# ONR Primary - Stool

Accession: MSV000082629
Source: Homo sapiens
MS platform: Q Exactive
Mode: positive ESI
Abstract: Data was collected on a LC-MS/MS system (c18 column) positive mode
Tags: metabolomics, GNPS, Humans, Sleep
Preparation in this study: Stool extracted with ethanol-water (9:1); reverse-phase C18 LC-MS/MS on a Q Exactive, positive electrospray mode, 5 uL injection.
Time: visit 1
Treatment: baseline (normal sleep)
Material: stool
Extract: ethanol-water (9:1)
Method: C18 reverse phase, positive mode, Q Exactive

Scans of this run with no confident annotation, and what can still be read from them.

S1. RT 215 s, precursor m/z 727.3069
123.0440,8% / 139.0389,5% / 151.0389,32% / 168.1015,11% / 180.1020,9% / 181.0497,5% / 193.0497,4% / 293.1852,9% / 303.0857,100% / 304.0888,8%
Fragments with one fitting formula: 139.0389 C7H7O3+, 123.0440 C7H7O2+. Formula candidates: C37H47N2O13+ (91% of fragment height). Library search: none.

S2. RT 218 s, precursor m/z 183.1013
95.0490,33% = C6H7O+ / 99.0440,42% = C5H7O2+ / 123.0439,36% = C7H7O2+ / 123.0803,30% = C8H11O+ / 125.0596,28% = C7H9O2+ / 136.0756,100% / 137.0959,22% = C9H13O+ / 164.0705,99% / 165.0910,23% = C10H13O2+ / 183.1015,22% = C10H15O3+ precursor
C10H15O3+; most likely C10H14O3 as [M+H]+. No structure assigned.

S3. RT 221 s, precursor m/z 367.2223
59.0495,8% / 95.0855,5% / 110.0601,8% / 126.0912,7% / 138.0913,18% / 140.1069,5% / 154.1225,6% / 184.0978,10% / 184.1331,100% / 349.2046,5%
Fragments with one fitting formula: 154.1225 C9H16NO+, 140.1069 C8H14NO+, 138.0913 C8H12NO+, 126.0912 C7H12NO+, 110.0601 C6H8NO+, 95.0855 C7H11+, 59.0495 C3H7O+. Formula candidates: C19H31N2O5+ (86% of fragment height). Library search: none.

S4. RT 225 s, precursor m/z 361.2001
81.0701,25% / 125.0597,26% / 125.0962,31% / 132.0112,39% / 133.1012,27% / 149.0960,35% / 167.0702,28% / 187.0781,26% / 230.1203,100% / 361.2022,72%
Fragments with one fitting formula: 149.0960 C10H13O+, 133.1012 C10H13+, 125.0962 C8H13O+, 125.0597 C7H9O2+, 81.0701 C6H9+. No confident formula. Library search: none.

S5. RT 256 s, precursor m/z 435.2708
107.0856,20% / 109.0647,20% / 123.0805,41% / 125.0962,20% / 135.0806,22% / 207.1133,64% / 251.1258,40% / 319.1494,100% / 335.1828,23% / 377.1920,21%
Fragments with one fitting formula: 135.0806 C9H11O+, 125.0962 C8H13O+, 123.0805 C8H11O+, 109.0647 C7H9O+, 107.0856 C8H11+. No confident formula. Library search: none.

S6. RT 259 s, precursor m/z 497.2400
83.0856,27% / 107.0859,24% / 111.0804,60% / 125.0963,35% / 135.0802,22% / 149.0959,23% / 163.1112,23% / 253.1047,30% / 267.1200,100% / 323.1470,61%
Fragments with one fitting formula: 149.0959 C10H13O+, 135.0802 C9H11O+, 125.0963 C8H13O+, 111.0804 C7H11O+, 107.0859 C8H11+, 83.0856 C6H11+. No confident formula. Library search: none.

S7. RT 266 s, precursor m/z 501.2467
67.0546,15% = C5H7+ / 71.0131,23% = C3H3O2+ / 95.0491,100% = C6H7O+ / 95.0854,25% = C7H11+ / 121.0649,15% = C8H9O+ / 125.0963,34% = C8H13O+ / 137.0598,15% = C8H9O2+ / 157.1014,15% = C12H13+ / 307.2047,27% = C22H27O+ / 353.2105,30% = C23H29O3+
Tentative composition C28H37O8+.

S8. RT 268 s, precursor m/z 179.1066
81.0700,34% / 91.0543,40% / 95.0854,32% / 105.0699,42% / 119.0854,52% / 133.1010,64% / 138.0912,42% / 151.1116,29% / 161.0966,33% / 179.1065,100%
Neutral losses: H2O to 161.0966, CO to 151.1116, CH2O2 to 133.1010, C2H4O2 to 119.0854. Fragments with one fitting formula: 151.1116 C10H15O+, 138.0912 C8H12NO+, 133.1010 C10H13+, 119.0854 C9H11+, 105.0699 C8H9+, 95.0854 C7H11+, 91.0543 C7H7+, 81.0700 C6H9+. No confident formula. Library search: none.
